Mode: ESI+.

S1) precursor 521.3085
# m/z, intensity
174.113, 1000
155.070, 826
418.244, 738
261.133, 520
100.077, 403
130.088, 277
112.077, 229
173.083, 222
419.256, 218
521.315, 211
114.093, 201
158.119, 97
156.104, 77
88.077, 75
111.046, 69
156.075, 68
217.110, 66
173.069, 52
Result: Best ion formula, uncertain: C25H41N6O6+. This ion alone may not settle the call. Retention 1.0 min.
Peaks: 88.077 C4H10NO+; 100.077 C5H10NO+; 111.046 C6H7O2+; 112.077 C6H10NO+; 114.093 C6H12NO+; 130.088 C6H12NO2+; 156.104 C8H14NO2+; 158.119 C8H16NO2+; 174.113 C8H16NO3+; 418.244 C21H32N5O4+; 521.315 C25H41N6O6+ (precursor)

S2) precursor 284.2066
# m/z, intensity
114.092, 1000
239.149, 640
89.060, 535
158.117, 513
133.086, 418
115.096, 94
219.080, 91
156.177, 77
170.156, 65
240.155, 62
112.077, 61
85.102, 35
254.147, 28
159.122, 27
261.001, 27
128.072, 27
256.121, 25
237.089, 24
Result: Best ion formula, uncertain: C12H30NO6+. A better scan would help confirm this. Retention 0.9 min.
Peaks: 89.060 C4H9O2+; 133.086 C6H13O3+; 156.177 C10H22N+; 170.156 C10H20NO+; 239.149 C10H23O6+ (loss of C2H7N)

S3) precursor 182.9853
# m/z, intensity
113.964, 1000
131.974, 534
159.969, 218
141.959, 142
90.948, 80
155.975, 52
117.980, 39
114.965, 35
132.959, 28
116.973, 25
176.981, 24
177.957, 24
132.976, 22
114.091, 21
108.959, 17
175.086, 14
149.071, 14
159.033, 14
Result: Likely inorganic or metal-containing ion. Retention 1.0 min.

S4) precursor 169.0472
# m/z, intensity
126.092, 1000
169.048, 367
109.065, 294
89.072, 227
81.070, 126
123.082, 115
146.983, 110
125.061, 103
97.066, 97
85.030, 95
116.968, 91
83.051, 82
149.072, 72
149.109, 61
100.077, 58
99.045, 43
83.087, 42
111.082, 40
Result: Best ion formula, uncertain: C6H10NaO4+. Much of the strong signal is not assigned to this ion. Retention 0.9 min.

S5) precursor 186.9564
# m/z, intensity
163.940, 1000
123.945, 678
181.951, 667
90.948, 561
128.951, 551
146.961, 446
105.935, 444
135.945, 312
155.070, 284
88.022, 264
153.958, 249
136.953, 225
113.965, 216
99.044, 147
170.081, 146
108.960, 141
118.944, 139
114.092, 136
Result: Likely inorganic or metal-containing ion. Retention 1.0 min.

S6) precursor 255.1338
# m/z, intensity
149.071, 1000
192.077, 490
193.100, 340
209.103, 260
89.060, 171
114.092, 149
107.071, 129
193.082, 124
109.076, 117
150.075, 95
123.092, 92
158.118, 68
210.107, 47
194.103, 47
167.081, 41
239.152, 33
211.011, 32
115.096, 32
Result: Likely formula C12H18N2O4 ([M+H]+, ion C12H19N2O4+). Class: Benzene and substituted derivatives. Retention 0.8 min.
Peaks: 89.060 C4H9O2+; 107.071 C4H11O3+; 109.076 C6H9N2+; 114.092 C6H12NO+; 123.092 C7H11N2+; 149.071 C8H9N2O+; 158.118 C8H16NO2+ (loss of C4H3NO2); 167.081 C8H11N2O2+ (loss of C4H8O2); 193.100 C10H13N2O2+ (loss of C2H6O2)
Chance of each structure for C12H18N2O4 [M+H]+: Cc1ccc(NC(=O)OCCOCCO)cc1N 0.18; Cc1ccc(N)cc1NC(=O)OCCOCCO 0.13; none of these 0.69

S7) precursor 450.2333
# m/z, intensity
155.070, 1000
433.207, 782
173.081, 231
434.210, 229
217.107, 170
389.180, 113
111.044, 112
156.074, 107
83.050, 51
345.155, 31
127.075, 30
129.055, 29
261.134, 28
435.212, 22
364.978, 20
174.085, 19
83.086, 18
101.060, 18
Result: [M+NH4]+ of C20H32O10, probably 1,4,7,14,17,20-hexaoxacyclohexacosane-8,13,21,26-tetrone, O=C1CCCCC(=O)OCCOCCOC(=O)CCCCC(=O)OCCOCCO1. Class: Carboxylic acids and derivatives. Retention 0.8 min.
Peaks: 83.050 C5H7O+; 111.044 C6H7O2+; 217.107 C10H17O5+; 389.180 C18H29O9+ (loss of C2H7NO); 433.207 C20H33O10+ (loss of NH3)
Chance of each structure for C20H32O10 [M+NH4]+: 1,4,7,14,17,20-hexaoxacyclohexacosane-8,13,21,26-tetrone, O=C1CCCCC(=O)OCCOCCOC(=O)CCCCC(=O)OCCOCCO1 0.74; none of these 0.26

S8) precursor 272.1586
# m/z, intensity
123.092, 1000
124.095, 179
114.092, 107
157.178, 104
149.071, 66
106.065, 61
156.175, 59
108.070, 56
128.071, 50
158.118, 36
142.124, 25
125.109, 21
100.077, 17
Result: Best ion formula, uncertain: C15H19N4O+. What was isolated is the M+1 isotope of that ion. Retention 0.9 min.

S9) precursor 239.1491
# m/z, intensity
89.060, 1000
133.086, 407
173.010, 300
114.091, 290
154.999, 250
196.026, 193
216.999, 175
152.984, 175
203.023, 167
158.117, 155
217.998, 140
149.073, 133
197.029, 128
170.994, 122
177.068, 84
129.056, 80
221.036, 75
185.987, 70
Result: Best ion formula, uncertain: C10H23O6+. Much of the strong signal is not assigned to this ion. Retention 0.9 min.

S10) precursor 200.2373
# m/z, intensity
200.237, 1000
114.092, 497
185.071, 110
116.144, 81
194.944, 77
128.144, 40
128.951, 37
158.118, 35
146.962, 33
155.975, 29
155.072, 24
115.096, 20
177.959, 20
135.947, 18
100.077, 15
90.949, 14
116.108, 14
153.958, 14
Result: Best ion formula, uncertain: C13H30N+. Retention 0.9 min.

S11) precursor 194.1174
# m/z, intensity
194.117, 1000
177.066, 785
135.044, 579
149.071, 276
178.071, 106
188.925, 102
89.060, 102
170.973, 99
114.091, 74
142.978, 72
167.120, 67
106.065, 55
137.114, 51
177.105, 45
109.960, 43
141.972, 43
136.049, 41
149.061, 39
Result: The ion is C11H16NO2+. Retention 1.0 min.

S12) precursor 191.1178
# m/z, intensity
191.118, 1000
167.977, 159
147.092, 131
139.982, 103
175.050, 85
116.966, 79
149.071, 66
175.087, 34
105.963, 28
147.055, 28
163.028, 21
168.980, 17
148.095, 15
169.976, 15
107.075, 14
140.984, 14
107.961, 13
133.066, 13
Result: Best ion formula, uncertain: C11H15N2O+. A better scan would help confirm this. Retention 1.0 min.

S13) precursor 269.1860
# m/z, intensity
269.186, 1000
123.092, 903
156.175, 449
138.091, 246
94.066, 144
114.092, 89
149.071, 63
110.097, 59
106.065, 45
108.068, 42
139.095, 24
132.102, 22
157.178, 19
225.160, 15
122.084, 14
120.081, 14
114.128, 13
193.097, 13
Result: Best ion formula, uncertain: C14H25N2O3+. A better scan would help confirm this. Retention 0.9 min.
Peaks: 94.066 C6H8N+; 106.065 C7H8N+; 110.097 C7H12N+; 114.092 C6H12NO+; 123.092 C7H11N2+; 138.091 C8H12NO+; 156.175 C10H22N+; 269.186 C14H25N2O3+ (precursor)

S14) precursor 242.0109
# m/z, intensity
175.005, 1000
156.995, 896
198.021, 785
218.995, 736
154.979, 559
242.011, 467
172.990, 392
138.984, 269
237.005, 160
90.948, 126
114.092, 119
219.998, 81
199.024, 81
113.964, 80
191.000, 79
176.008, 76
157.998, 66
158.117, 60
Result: Probably not a sample metabolite as such: iron adduct ion, FeC8H12NO4+. Retention 0.8 min.

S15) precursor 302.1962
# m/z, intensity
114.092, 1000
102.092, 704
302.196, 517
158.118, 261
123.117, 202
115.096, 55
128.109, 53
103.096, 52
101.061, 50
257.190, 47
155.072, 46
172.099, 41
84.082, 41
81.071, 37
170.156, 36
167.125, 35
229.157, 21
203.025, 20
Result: Likely formula C15H27NO5 ([M+H]+, ion C15H28NO5+). A better scan would help confirm this. Retention 0.9 min.
Peaks: 84.082 C5H10N+; 101.061 C5H9O2+; 102.092 C5H12NO+; 114.092 C6H12NO+; 123.117 C9H15+; 128.109 C7H14NO+; 158.118 C8H16NO2+; 172.099 C8H14NO3+; 302.196 C15H28NO5+ (precursor)
Chance of each structure for C15H27NO5 [M+H]+: CC1(C)CC(OC(=O)CCC(=O)O)CC(C)(C)N1CCO 0.46; CC1(C)CC(O)CC(C)(C)N1CCOC(=O)CCC(=O)O 0.03; CCON1C(C)(C)CC(OC(=O)CCC(=O)O)CC1(C)C 0.03; none of these 0.48

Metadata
Sample origin: Homo sapiens
Instrument: Q Exactive
Preparation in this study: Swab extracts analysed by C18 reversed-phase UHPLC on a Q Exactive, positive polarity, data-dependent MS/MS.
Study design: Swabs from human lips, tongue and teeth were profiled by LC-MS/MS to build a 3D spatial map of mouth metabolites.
Method: C18 RP-UHPLC, Q Exactive, positive mode
Material: mouth swab
Project: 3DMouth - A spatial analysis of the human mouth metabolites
